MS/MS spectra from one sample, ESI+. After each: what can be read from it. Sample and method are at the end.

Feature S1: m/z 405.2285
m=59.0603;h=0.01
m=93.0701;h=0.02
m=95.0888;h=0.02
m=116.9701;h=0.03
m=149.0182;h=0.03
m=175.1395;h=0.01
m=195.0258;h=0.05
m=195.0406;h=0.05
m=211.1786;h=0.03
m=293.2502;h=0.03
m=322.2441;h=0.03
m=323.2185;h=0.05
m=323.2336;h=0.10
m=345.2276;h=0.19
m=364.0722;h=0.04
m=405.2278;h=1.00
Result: Low-mass fragments fit 93.0701 C7H9+, 59.0603 C2H7N2+. No confident formula. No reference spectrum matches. RT = 199 s

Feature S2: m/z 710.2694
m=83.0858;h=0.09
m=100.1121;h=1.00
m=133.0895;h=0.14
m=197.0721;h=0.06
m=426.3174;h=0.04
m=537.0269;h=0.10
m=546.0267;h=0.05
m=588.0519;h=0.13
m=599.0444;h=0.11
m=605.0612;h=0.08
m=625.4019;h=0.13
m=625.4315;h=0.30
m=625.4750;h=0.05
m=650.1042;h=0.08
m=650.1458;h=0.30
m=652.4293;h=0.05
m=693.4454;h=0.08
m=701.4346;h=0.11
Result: Low-mass fragments fit 100.1121 C6H14N+, 83.0858 C6H11+. No confident formula. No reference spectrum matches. RT = 241 s

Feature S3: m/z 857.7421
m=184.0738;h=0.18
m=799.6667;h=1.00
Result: Likely the lipid SM 45:1;O2 (C50H101N2O6P, [M+H]+). Confidence 0.76. RT = 458 s.
Assigned peaks: 799.6667 C46H92N2O6P+ loss of C4H10; 184.0738 C5H15NO4P+

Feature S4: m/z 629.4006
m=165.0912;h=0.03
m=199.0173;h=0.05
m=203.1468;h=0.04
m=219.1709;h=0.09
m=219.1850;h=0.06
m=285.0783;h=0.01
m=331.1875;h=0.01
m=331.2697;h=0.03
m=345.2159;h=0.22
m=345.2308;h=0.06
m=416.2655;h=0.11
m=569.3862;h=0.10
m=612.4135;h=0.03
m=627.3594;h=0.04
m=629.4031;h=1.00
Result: The ion is C35H58NaO8+. This ion alone may not settle the call. RT = 197 s

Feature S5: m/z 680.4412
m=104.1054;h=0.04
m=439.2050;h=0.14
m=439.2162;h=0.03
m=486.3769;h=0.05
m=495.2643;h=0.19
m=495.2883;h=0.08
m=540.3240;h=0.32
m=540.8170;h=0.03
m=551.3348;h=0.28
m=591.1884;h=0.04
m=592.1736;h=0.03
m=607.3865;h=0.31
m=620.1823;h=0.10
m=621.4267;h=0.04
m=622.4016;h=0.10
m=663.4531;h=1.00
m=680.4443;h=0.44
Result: Best ion formula, uncertain: C30H66NO15+. This spectrum alone may not be enough to confirm it. RT = 123 s

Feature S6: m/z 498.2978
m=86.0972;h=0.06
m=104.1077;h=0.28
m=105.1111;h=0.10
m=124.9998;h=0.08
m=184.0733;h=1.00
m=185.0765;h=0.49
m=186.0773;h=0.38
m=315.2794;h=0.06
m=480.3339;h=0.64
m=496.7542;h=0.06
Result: Tentatively the lipid LPC 18:4 (C26H46NO7P, [M+H-H2O]+). RT = 100 s

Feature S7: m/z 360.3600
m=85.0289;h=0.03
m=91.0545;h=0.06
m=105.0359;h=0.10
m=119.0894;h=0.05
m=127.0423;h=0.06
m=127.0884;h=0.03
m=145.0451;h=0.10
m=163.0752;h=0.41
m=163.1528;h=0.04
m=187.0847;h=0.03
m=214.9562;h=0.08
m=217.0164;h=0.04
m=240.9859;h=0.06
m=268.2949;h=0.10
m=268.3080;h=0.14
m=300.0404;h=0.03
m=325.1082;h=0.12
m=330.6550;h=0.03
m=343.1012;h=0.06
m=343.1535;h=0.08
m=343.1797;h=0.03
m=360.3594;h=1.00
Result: Low-mass fragments fit 91.0545 C7H7+, 85.0289 C4H5O2+. No confident formula. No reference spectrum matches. RT = 145 s

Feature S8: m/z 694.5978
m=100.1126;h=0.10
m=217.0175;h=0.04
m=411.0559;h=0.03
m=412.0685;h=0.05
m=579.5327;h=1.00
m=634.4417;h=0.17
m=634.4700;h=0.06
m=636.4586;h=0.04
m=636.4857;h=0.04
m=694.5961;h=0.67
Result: Low-mass fragments fit 100.1126 C6H14N+. Candidate ion formulas, none certain: C42H80NO6+, score 0.22. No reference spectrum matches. RT = 147 s

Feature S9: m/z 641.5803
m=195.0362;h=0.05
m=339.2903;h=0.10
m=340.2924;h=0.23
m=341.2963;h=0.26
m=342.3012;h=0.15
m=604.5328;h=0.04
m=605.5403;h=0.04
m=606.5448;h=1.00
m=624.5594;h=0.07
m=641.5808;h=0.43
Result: Mass differences fit H2O + NH3 to 606.5448. Candidate ion formulas, none certain: C38H77N2O5+, score 0.19. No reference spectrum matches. RT = 490 s

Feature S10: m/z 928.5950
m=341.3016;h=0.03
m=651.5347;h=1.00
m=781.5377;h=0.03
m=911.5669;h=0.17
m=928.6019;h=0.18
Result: Tentatively the lipid PI 40:6 (C49H83O13P, [M+NH4]+). Confidence 0.58. RT = 354 s.
Assigned peaks: 928.6019 C49H87NO13P+ (precursor); 911.5669 C49H84O13P+ loss of NH3

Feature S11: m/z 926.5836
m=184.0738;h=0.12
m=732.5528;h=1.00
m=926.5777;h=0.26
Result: Best ion formula, uncertain: C51H86NNaO10P+. This ion alone may not settle the call. RT = 371 s

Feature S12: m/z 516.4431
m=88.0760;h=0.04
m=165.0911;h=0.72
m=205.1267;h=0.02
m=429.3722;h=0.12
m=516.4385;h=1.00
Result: Best ion formula, uncertain: C33H58NO3+. Class: Prenol lipids. Confidence 0.71. RT = 418 s.
Assigned peaks: 516.4385 C33H58NO3+ (precursor); 429.3722 C29H49O2+ loss of C4H9NO; 165.0911 C10H13O2+; 88.0760 C4H10NO+

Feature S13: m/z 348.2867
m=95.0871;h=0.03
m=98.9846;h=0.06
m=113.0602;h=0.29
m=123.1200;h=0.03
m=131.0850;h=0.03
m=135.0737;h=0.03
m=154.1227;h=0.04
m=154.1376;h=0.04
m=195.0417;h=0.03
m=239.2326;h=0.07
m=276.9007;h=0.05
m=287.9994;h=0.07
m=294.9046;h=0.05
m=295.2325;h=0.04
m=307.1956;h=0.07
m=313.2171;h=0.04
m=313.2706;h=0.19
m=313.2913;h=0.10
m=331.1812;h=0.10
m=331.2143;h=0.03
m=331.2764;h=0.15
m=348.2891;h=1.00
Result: Low-mass fragments fit 113.0602 C6H9O2+. No confident formula. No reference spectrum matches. RT = 129 s

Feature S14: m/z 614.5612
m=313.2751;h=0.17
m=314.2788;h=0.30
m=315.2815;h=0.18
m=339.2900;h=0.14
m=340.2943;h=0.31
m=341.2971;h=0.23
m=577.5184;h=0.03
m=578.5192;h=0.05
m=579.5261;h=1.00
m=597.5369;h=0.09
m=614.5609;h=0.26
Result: Best ion formula, uncertain: C37H74NO5+. Class: Glycerolipids. The selected precursor is its M+2 isotope peak. Confidence 0.86. RT = 484 s

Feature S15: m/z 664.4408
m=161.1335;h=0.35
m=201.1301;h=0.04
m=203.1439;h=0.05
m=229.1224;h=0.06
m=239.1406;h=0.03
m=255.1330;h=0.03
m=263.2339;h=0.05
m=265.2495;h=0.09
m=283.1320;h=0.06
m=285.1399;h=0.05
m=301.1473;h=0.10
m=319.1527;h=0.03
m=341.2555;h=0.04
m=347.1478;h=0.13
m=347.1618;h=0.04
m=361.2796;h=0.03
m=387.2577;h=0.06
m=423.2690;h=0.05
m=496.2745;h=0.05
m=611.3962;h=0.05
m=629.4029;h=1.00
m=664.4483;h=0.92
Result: Mass differences fit H2O + NH3 to 629.4029. Low-mass fragments fit 161.1335 C12H17+. No confident formula. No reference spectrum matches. RT = 223 s

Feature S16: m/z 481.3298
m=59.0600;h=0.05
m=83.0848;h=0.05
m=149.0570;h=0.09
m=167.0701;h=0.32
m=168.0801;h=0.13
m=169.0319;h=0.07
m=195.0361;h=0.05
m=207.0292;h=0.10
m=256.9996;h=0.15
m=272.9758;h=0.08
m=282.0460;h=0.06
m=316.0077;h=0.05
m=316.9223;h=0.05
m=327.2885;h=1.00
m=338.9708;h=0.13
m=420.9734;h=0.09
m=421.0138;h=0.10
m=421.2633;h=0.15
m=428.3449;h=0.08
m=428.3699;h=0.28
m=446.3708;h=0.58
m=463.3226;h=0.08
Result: Low-mass fragments fit 83.0848 C6H11+, 59.0600 C2H7N2+. No confident formula. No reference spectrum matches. RT = 232 s

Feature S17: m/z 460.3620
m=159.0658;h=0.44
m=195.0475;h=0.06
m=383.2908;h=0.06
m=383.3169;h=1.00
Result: Best ion formula, uncertain: C25H50NO6+. RT = 288 s.
Assigned peaks: 383.3169 C23H43O4+ loss of C2H7NO2; 159.0658 C7H11O4+

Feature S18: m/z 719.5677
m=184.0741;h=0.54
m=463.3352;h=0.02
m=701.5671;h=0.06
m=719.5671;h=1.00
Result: C39H80N2O7P+; most likely C39H79N2O7P as [M+H]+. No structure assigned. Confidence 0.96. RT = 292 s.
Assigned peaks: 719.5671 C39H80N2O7P+ (precursor); 184.0741 C5H15NO4P+

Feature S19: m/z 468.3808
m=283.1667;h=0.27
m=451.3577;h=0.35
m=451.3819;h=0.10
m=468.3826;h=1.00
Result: Best ion formula, uncertain: C31H50NO2+. Confidence 0.55. RT = 310 s.
Assigned peaks: 468.3826 C31H50NO2+ (precursor); 451.3819 C31H49NO+•; 451.3577 C31H47O2+ loss of NH3

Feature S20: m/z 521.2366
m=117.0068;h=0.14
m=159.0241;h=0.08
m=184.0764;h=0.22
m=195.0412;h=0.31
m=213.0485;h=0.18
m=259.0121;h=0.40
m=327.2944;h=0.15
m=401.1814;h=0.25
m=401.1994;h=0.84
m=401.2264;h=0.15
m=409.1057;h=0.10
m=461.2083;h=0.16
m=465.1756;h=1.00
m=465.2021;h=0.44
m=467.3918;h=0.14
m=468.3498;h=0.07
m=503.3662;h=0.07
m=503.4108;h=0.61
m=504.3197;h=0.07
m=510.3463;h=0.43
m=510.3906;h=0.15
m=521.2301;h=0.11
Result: Mass differences fit C4H8 to 465.1756. No confident formula. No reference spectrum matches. RT = 123 s

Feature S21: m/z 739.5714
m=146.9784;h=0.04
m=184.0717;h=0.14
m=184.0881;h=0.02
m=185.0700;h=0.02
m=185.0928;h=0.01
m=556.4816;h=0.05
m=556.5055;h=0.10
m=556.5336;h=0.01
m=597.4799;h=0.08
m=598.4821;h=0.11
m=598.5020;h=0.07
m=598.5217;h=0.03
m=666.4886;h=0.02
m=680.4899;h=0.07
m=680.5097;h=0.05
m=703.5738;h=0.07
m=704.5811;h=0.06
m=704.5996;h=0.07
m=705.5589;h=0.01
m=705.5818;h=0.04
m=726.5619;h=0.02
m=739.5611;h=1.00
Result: Best ion formula, uncertain: C40H81N2NaO6P+. Confidence 0.52. RT = 349 s.
Assigned peaks: 666.4886 C36H70NNaO6P+ loss of C4H11N; 556.5055 C35H67NNaO2+; 556.4816 C31H68NNaO3P+

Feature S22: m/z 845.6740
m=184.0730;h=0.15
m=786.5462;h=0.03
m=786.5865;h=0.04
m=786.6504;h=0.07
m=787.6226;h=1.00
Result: Best ion formula, uncertain: C47H94N2O8P+. RT = 440 s.
Assigned peaks: 787.6226 C45H88O8P+ loss of C2H6N2; 184.0730 C5H15NO4P+

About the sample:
Sample origin: Homo sapiens
Study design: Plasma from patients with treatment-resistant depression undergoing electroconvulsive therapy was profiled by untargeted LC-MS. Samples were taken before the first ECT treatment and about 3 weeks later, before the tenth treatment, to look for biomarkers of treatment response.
Method: QTOF positive mode
Material: blood plasma
Treatment: electroconvulsive therapy
Clinical group: treatment-resistant depression
Time: baseline before first ECT
Data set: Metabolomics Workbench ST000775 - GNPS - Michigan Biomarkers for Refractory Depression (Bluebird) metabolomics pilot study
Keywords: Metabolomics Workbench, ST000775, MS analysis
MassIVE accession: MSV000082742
